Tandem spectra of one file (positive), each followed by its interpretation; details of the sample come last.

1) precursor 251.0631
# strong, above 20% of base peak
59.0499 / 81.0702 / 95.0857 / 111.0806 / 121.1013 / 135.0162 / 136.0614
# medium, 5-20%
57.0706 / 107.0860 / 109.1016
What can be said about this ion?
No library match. No confident formula. By mass alone: 136.0614 C5H6N5+. tR 4.5 min.

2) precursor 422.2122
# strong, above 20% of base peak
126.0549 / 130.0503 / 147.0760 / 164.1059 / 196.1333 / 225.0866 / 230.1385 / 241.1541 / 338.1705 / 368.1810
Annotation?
Ion C17H32N3O9+, likely [M+H]+ of C17H31N3O9; structure open. (p = 0.80). tR 4.8 min.
Fragment ions: m/z 368.1810 C17H26N3O6+ (loss of 3 H2O); m/z 338.1705 C16H24N3O5+ (loss of CH8O4); m/z 241.1541 C12H21N2O3+ (loss of C5H11NO6); m/z 230.1385 C11H20NO4+ (loss of C6H12N2O5); m/z 225.0866 C10H13N2O4+ (loss of C7H19NO5); m/z 196.1333 C11H18NO2+; m/z 147.0760 C5H11N2O3+; m/z 130.0503 C5H8NO3+; m/z 126.0549 C6H8NO2+

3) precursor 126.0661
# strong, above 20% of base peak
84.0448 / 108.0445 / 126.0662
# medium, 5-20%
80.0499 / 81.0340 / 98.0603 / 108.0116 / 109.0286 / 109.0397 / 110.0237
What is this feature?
Ion C5H8N3O+, likely [M+H]+ of C5H7N3O; structure open. tR 5.0 min.

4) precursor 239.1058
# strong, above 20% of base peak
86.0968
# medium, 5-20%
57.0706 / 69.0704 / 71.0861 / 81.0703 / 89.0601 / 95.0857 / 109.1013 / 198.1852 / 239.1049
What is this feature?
Best ion formula, uncertain: C8H19N2O4S+. This spectrum alone may not be enough to confirm it. (p = 0.69). tR 4.9 min.
Fragment ions: m/z 239.1049 C8H19N2O4S+ (precursor); m/z 109.1013 C8H13+ (loss of H6N2O4S); m/z 95.0857 C7H11+ (loss of CH8N2O4S); m/z 89.0601 C4H9O2+ (loss of C4H10N2O2S); m/z 86.0968 C5H12N+ (loss of C3H7NO4S); m/z 81.0703 C6H9+ (loss of C2H10N2O4S); m/z 71.0861 C5H11+ (loss of C3H8N2O4S); m/z 69.0704 C5H9+ (loss of C3H10N2O4S); m/z 57.0706 C4H9+ (loss of C4H10N2O4S)

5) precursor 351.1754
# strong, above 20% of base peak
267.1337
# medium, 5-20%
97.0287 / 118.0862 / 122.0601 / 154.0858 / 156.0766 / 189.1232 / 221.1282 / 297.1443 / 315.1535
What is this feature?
Ion C14H27N2O8+, likely [M+H]+ of C14H26N2O8; structure open. (p = 0.89). tR 4.8 min.
Fragment ions: m/z 297.1443 C14H21N2O5+ (loss of 3 H2O); m/z 267.1337 C13H19N2O4+ (loss of CH8O4); m/z 221.1282 C12H17N2O2+ (loss of C2H10O6); m/z 189.1232 C8H17N2O3+ (loss of C6H10O5); m/z 154.0858 C8H12NO2+ (loss of C6H15NO6); m/z 122.0601 C7H8NO+; m/z 118.0862 C5H12NO2+; m/z 97.0287 C5H5O2+

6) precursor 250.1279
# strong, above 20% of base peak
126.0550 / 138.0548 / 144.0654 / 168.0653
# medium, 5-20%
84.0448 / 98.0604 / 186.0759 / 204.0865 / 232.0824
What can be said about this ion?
[M+H]+ of C10H19NO6; best candidate, uncertain: CCOC1OC(CO)C(O)C(O)C1NC(C)=O. Likely class: Organooxygen compounds. (p = 0.57). tR 4.9 min.
Fragment ions: m/z 204.0865 C8H14NO5+ (loss of C2H6O); m/z 186.0759 C8H12NO4+ (loss of C2H8O2); m/z 168.0653 C8H10NO3+ (loss of C2H10O3); m/z 144.0654 C6H10NO3+ (loss of C4H10O3); m/z 138.0548 C7H8NO2+ (loss of C3H12O4); m/z 126.0550 C6H8NO2+ (loss of C4H12O4); m/z 98.0604 C5H8NO+ (loss of C5H12O5); m/z 84.0448 C4H6NO+ (loss of C6H14O5)
Ranked candidates for C10H19NO6 [M+H]+: CCOC1OC(CO)C(O)C(O)C1NC(C)=O: 0.57; none of these: 0.43

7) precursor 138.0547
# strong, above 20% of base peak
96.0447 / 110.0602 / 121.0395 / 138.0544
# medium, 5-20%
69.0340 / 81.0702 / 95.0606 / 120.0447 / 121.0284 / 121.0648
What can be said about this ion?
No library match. No confident formula. Mass differences fit NH3 to 121.0284, H2O to 120.0447, CO to 110.0602, C2H2O to 96.0447. By mass alone: 110.0602 C6H8NO+, 96.0447 C5H6NO+. tR 4.9 min.

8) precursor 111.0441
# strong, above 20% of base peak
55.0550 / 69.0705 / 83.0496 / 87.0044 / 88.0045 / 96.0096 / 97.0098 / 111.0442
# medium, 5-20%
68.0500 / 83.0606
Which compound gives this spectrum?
Ion C6H7O2+, likely [M+H]+ of C6H6O2; structure open. tR 4.6 min.

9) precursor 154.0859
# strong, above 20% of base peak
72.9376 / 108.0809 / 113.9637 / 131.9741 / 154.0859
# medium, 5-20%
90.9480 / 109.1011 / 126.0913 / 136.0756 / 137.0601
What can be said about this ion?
Best ion formula, uncertain: C8H12NO2+. This spectrum alone may not be enough to confirm it. Some main peaks are unassigned, so the spectrum may be mixed. tR 4.8 min.

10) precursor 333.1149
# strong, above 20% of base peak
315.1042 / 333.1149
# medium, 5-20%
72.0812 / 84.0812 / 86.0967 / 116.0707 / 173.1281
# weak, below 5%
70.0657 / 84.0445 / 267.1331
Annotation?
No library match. No confident formula. Mass differences fit H2O to 315.1042. By mass alone: 116.0707 C5H10NO2+, 86.0967 C5H12N+, 84.0812 C5H10N+, 84.0445 C4H6NO+, 72.0812 C4H10N+. tR 4.9 min.

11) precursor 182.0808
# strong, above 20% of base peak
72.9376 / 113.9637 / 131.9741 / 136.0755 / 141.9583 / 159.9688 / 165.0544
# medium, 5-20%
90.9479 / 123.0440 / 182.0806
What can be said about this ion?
Composition C9H12NO3+; not identified further. Some main peaks are unassigned, so the spectrum may be mixed. tR 4.5 min.

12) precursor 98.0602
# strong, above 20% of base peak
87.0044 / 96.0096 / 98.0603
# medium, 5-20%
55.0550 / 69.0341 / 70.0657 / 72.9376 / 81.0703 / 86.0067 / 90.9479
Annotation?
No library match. No confident formula. Mass differences fit CO to 70.0657. tR 4.6 min.

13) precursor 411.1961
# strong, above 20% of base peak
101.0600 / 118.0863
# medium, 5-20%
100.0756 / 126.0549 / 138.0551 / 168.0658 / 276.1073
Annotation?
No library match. Tentative formulas, best first: C16H31N2O10+, score 0.70. Assuming C16H31N2O10+: assigned ions: 276.1073 C11H18NO7+, 168.0658 C8H10NO3+, 138.0551 C7H8NO2+, 126.0549 C6H8NO2+, 118.0863 C5H12NO2+, 101.0600 C5H9O2+, 100.0756 C5H10NO+. tR 4.5 min.

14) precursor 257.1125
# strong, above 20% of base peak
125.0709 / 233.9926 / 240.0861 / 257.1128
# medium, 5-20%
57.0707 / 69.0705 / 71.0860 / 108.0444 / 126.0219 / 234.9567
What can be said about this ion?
Best ion formula, uncertain: C11H17N2O5+. (p = 0.67). tR 4.6 min.
Fragment ions: m/z 257.1128 C11H17N2O5+ (precursor); m/z 240.0861 C11H14NO5+ (loss of NH3); m/z 125.0709 C6H9N2O+ (loss of C5H8O4); m/z 108.0444 C6H6NO+ (loss of C5H11NO4); m/z 71.0860 C5H11+ (loss of C6H6N2O5); m/z 69.0705 C5H9+ (loss of C6H8N2O5); m/z 57.0707 C4H9+
Ranked candidates for C11H16N2O5 [M+H]+: 1-(beta-Ribofuranosyl)-1,4-dihydronicotinamide, NC(=O)C1=CN(C2OC(CO)C(O)C2O)C=CC1: 0.43; NC(=O)C1=CN(C2OC(CO)C(O)C2O)CC=C1: 0.12; none of these: 0.45

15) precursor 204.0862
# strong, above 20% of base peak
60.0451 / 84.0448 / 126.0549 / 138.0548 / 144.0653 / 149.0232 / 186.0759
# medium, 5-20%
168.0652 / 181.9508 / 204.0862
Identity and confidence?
[M+H-H2O]+ of C8H15NO6; probably N-acetylglucosamine, CC(=O)NC1C(O)OC(CO)C(O)C1O or a near isomer. Likely class: Organooxygen compounds. (p = 0.75). tR 4.7 min.
Fragment ions: m/z 204.0862 C8H14NO5+ (precursor); m/z 186.0759 C8H12NO4+ (loss of H2O); m/z 168.0652 C8H10NO3+ (loss of 2 H2O); m/z 144.0653 C6H10NO3+ (loss of C2H4O2); m/z 138.0548 C7H8NO2+ (loss of CH6O3); m/z 126.0549 C6H8NO2+ (loss of C2H6O3); m/z 84.0448 C4H6NO+ (loss of C4H8O4); m/z 60.0451 C2H6NO+ (loss of C6H8O4)
Ranked candidates for C8H15NO6 [M+H-H2O]+: N-acetylglucosamine, CC(=O)NC1C(O)OC(CO)C(O)C1O: 0.22; N-Acetyl-D-Mannosamine, CC(=O)NC(C=O)C(O)C(O)C(O)CO: 0.05; none of these: 0.73

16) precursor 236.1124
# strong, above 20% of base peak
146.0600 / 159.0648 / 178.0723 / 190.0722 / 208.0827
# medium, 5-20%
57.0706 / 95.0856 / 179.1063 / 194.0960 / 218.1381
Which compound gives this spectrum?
Best ion formula, uncertain: C9H18NO6+. This spectrum alone may not be enough to confirm it. tR 4.9 min.

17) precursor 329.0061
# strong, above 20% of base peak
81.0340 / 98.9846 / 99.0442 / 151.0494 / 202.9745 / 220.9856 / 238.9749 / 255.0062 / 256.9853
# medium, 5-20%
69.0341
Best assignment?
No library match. No confident formula. Mass differences fit C2H2O3 to 255.0062. By mass alone: 99.0442 C5H7O2+, 81.0340 C5H5O+. tR 4.5 min.

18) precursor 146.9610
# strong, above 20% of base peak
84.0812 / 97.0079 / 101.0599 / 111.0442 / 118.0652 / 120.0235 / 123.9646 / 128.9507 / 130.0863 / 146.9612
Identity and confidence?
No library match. No confident formula. Mass differences fit H2O to 128.9507. tR 4.6 min.

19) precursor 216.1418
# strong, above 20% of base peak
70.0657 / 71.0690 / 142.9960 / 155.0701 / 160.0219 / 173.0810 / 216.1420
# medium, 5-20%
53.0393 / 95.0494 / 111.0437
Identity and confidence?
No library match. No confident formula. tR 4.8 min.

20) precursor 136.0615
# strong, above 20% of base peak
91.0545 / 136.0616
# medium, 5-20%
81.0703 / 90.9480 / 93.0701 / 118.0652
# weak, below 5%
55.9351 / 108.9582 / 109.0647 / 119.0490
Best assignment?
Best ion formula, uncertain: C5H6N5+. tR 4.8 min.

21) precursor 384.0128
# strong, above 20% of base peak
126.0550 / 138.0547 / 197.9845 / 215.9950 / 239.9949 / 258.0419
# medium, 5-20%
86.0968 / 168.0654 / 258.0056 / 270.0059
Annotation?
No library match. No confident formula. By mass alone: 168.0654 C8H10NO3+, 138.0547 C7H8NO2+, 126.0550 C6H8NO2+, 86.0968 C5H12N+. tR 4.5 min.

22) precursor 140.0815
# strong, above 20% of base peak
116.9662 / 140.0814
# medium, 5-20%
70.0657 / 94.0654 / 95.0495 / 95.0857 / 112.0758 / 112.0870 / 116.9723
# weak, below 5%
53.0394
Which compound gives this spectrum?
Ion C6H10N3O+, likely [M+H]+ of C6H9N3O; structure open. tR 4.9 min.

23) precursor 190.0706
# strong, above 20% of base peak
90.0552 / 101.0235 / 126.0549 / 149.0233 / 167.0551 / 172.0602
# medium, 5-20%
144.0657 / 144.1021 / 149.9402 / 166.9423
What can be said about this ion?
[M+H]+ of C7H11NO5; best candidate, uncertain: 4-(1-carboxyethylamino)-4-oxobutanoic acid, CC(NC(=O)CCC(=O)O)C(=O)O. Likely class: Carboxylic acids and derivatives. (p = 0.58). tR 4.8 min.
Fragment ions: m/z 172.0602 C7H10NO4+ (loss of H2O); m/z 144.0657 C6H10NO3+ (loss of CH2O2); m/z 126.0549 C6H8NO2+ (loss of CH2O2 + H2O); m/z 101.0235 C4H5O3+ (loss of C3H7NO2); m/z 90.0552 C3H8NO2+ (loss of C4H4O3)
Ranked candidates for C7H11NO5 [M+H]+: 4-(1-carboxyethylamino)-4-oxobutanoic acid, CC(NC(=O)CCC(=O)O)C(=O)O: 0.58; none of these: 0.42

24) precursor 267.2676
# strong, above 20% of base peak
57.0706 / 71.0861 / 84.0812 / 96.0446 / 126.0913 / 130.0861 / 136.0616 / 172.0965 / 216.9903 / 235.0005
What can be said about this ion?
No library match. No confident formula. tR 4.6 min.

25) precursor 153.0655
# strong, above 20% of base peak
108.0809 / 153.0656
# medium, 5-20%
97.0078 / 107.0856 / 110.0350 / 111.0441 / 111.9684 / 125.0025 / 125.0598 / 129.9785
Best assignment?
Ion C7H9N2O2+, likely [M+H]+ of C7H8N2O2; structure open. tR 4.9 min.

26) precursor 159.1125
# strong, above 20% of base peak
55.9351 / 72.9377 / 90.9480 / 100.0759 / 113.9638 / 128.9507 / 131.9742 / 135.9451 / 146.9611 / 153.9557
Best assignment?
Ion C7H15N2O2+, likely [M+H]+ of C7H14N2O2; structure open. Some main peaks are unassigned, so the spectrum may be mixed. tR 5.0 min.

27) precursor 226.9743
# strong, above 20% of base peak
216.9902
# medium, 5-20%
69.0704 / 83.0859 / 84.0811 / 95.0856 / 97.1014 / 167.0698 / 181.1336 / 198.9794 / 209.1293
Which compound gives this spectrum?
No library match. No confident formula. Mass differences fit CO to 198.9794. tR 4.5 min.

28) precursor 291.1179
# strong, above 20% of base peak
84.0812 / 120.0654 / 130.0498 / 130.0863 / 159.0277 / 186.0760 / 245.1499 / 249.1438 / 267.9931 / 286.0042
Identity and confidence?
Ion C11H19N2O7+, likely [M+H]+ of C11H18N2O7; structure open. Likely class: Carboxylic acids and derivatives. (p = 0.78). tR 4.7 min.
Fragment ions: m/z 186.0760 C8H12NO4+ (loss of C3H7NO3); m/z 159.0277 C6H7O5+ (loss of C5H12N2O2); m/z 130.0863 C6H12NO2+ (loss of C5H7NO5); m/z 130.0498 C5H8NO3+ (loss of C6H11NO4); m/z 120.0654 C4H10NO3+ (loss of C7H9NO4); m/z 84.0812 C5H10N+

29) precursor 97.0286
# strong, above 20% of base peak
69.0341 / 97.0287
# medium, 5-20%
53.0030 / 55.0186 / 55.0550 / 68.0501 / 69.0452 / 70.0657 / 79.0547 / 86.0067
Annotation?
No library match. No confident formula. Mass differences fit CO to 69.0341, C2H2O to 55.0186. tR 4.5 min.

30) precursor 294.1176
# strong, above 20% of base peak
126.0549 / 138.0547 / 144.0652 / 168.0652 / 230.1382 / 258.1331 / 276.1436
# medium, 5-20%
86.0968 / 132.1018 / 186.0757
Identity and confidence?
[M+H]+ of C11H19NO8; probably N-Acetylmuramic Acid, CC(=O)NC1C(O)OC(CO)C(O)C1OC(C)C(=O)O or a near isomer. Likely class: Organooxygen compounds. (p = 0.77). tR 4.6 min.
Fragment ions: m/z 186.0757 C8H12NO4+ (loss of C3H8O4); m/z 168.0652 C8H10NO3+ (loss of C3H10O5); m/z 144.0652 C6H10NO3+ (loss of C5H10O5); m/z 138.0547 C7H8NO2+ (loss of C4H12O6); m/z 132.1018 C6H14NO2+ (loss of C5H6O6); m/z 126.0549 C6H8NO2+ (loss of C5H12O6); m/z 86.0968 C5H12N+
Ranked candidates for C11H19NO8 [M+H]+: N-Acetylmuramic Acid, CC(=O)NC1C(O)OC(CO)C(O)C1OC(C)C(=O)O: 0.37; none of these: 0.63

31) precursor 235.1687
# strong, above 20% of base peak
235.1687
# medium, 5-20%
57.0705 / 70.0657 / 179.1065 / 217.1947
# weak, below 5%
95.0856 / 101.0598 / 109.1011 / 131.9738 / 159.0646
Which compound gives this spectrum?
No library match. No confident formula. Mass differences fit C4H8 to 179.1065. By mass alone: 109.1011 C8H13+, 101.0598 C5H9O2+, 95.0856 C7H11+. tR 5.0 min.

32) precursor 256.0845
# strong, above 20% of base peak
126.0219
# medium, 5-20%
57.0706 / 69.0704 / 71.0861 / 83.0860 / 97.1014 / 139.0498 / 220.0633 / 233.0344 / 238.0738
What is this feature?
[M+H]+ of C8H17NO6S; best candidate, uncertain: CC(C)(CO)C(O)C(=O)NCCS(=O)(=O)O. Likely class: Fatty Acyls. (p = 0.61). tR 4.6 min.
Fragment ions: m/z 238.0738 C8H16NO5S+ (loss of H2O); m/z 220.0633 C8H14NO4S+ (loss of 2 H2O); m/z 126.0219 C2H8NO3S+ (loss of C6H10O3); m/z 97.1014 C7H13+ (loss of CH5NO6S); m/z 83.0860 C6H11+ (loss of C2H7NO6S); m/z 71.0861 C5H11+ (loss of C3H7NO6S); m/z 69.0704 C5H9+ (loss of C3H9NO6S); m/z 57.0706 C4H9+ (loss of C4H9NO6S)
Ranked candidates for C8H17NO6S [M+H]+: CC(C)(CO)C(O)C(=O)NCCS(=O)(=O)O: 0.61; none of these: 0.39

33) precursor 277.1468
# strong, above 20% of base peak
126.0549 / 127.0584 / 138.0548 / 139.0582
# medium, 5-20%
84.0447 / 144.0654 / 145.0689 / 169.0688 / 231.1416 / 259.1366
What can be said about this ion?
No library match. No confident formula. Mass differences fit H2O to 259.1366, CH2O2 to 231.1416. tR 4.7 min.

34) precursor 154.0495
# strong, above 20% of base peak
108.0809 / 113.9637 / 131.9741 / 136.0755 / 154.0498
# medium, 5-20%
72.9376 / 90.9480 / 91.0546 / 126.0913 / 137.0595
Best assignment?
Best ion formula, uncertain: C7H8NO3+. Some main peaks are unassigned, so the spectrum may be mixed. tR 4.9 min.

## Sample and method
Organism: Mus musculus
Treatment: high-fat diet
Title: The effect of Hyperoside in High-fat Fed mus on Metabolism
Tags: hyperin, intestinal flora, transcriptomics, metabolomics
